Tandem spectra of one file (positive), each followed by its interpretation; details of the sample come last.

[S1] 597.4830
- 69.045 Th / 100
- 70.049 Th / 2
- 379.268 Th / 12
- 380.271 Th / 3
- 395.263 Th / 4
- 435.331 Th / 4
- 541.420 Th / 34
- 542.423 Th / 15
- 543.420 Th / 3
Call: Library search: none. No formula scored well. By mass alone: 69.045 C3H5N2+. Retention time: 1098 s.

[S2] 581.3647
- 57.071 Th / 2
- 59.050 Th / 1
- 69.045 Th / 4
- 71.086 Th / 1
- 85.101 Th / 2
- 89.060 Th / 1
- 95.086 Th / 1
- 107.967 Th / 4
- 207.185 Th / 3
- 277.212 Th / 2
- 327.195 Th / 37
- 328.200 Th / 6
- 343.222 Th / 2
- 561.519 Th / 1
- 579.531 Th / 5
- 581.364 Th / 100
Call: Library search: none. No formula scored well. By mass alone: 69.045 C3H5N2+, 57.071 C4H9+. Retention time: 1082 s.

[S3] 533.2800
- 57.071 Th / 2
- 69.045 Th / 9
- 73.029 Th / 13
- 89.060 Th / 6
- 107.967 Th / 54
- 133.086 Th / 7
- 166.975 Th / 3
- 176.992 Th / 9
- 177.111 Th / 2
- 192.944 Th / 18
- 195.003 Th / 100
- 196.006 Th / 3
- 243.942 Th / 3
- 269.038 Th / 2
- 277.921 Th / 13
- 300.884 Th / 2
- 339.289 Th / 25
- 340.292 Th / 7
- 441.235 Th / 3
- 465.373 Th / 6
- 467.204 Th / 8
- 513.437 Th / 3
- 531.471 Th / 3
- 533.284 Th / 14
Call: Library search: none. No formula scored well. By mass alone: 89.060 C4H9O2+, 73.029 C3H5O2+, 69.045 C3H5N2+. Retention time: 1093 s.

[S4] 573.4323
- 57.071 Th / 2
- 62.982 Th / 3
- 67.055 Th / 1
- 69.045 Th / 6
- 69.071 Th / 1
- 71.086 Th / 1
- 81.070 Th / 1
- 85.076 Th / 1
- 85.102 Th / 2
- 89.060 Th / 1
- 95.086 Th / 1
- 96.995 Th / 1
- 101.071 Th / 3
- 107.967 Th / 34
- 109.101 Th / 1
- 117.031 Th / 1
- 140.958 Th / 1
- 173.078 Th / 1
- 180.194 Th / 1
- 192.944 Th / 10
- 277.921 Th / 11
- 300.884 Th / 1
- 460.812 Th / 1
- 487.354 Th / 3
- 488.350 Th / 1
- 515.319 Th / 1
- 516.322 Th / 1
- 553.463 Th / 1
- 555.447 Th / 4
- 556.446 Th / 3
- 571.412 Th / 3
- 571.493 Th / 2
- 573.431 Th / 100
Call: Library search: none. No formula scored well. By mass alone: 101.071 C4H9N2O+, 69.045 C3H5N2+, 57.071 C4H9+. Retention time: 1097 s.

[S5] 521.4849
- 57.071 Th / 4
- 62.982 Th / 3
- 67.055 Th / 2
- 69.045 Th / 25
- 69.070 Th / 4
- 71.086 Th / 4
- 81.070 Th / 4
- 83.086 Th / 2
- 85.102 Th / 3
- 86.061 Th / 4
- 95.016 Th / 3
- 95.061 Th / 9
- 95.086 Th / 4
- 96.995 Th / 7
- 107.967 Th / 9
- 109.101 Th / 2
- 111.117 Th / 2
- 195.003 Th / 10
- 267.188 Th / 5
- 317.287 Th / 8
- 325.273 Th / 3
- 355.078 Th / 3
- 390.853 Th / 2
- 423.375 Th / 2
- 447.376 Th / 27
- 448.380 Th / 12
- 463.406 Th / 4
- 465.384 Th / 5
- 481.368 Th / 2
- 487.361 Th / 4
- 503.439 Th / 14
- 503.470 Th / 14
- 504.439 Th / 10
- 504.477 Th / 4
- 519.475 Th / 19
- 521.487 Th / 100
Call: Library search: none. No formula scored well. By mass alone: 111.117 C8H15+, 109.101 C8H13+, 95.086 C7H11+, 95.061 C5H7N2+, 86.061 C4H8NO+, 85.102 C6H13+, 83.086 C6H11+, 81.070 C6H9+, 71.086 C5H11+, 69.070 C5H9+, 69.045 C3H5N2+, 67.055 C5H7+, 57.071 C4H9+. Retention time: 1092 s.

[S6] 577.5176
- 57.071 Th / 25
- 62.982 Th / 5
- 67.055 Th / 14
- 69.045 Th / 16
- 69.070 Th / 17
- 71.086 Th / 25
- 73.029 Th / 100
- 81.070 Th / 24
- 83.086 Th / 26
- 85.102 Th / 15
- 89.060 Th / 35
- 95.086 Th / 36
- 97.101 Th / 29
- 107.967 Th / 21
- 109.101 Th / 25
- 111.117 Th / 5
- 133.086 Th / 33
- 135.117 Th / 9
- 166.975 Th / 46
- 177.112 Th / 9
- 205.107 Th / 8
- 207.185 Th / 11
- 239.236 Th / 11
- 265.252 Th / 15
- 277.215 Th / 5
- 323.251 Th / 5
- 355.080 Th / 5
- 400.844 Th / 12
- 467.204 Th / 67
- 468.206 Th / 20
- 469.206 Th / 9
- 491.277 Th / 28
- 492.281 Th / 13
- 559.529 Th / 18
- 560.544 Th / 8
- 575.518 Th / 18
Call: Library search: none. No formula scored well. By mass alone: 135.117 C10H15+, 109.101 C8H13+, 97.101 C7H13+, 95.086 C7H11+, 89.060 C4H9O2+, 85.102 C6H13+, 83.086 C6H11+, 81.070 C6H9+, 73.029 C3H5O2+, 71.086 C5H11+, 69.070 C5H9+, 69.045 C3H5N2+, 67.055 C5H7+, 57.071 C4H9+. Often a marker: 89.060 (polyethylene glycol unit); isomers are possible. Retention time: 1104 s.

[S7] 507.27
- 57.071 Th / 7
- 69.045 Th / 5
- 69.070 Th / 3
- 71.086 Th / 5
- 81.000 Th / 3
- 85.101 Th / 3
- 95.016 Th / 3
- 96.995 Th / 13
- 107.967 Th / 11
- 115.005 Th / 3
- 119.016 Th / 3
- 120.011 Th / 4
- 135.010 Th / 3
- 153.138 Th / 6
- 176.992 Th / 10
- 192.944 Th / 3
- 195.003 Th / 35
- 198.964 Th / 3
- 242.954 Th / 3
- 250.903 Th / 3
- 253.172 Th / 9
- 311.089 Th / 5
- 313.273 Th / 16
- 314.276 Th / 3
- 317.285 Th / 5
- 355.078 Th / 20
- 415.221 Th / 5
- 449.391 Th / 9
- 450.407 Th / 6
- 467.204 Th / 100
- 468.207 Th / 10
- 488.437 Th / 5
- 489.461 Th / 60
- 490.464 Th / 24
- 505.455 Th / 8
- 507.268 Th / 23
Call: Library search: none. No formula scored well. By mass alone: 69.045 C3H5N2+, 57.071 C4H9+. Retention time: 1092 s.

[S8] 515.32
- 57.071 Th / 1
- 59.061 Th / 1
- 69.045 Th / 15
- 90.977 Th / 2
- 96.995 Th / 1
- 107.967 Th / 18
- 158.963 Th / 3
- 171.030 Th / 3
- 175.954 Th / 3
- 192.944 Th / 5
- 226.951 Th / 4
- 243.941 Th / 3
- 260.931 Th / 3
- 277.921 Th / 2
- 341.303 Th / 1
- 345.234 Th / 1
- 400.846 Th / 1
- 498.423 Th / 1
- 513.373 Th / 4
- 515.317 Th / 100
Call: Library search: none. No formula scored well. By mass alone: 69.045 C3H5N2+, 59.061 C2H7N2+, 57.071 C4H9+. Retention time: 1096 s.

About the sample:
Species: Nostoc punctiforme
Acquired on: Q Exactive
Preparation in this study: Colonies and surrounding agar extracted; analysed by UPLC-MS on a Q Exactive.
Sample: extract: colony and surrounding agar; strain: ATCC 29133 (PCC 73102); genotype: pks2 knockout
Data set: Nostoc punctiforme ATCC 29133
Repository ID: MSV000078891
